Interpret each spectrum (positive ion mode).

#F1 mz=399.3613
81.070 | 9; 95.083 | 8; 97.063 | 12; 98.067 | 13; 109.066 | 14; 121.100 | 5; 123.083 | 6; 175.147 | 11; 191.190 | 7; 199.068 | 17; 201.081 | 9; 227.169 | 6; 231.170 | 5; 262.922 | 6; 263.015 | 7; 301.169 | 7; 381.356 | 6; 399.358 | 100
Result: Tentative composition C28H47O+. tR 575 s.

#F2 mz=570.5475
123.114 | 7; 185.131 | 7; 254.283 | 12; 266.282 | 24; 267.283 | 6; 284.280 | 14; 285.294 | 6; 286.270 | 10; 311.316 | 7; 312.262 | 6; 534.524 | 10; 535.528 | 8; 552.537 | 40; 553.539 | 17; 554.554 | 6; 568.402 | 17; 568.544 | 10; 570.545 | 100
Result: Probably Cer 35:0;O3, C35H71NO4, as [M+H]+. tR 574 s.

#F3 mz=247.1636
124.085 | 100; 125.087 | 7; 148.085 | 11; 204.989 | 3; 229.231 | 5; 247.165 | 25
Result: Tentative composition C11H23N2O4+. A better scan would help confirm this. tR 576 s.

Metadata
Source: Homo sapiens
Mass spectrometer: maXis
Study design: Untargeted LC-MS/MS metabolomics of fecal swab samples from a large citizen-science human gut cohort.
Clinical group: healthy
Extract: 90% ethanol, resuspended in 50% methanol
Material: feces
Study: AmericanGut3K dataset
Keywords: Fecal
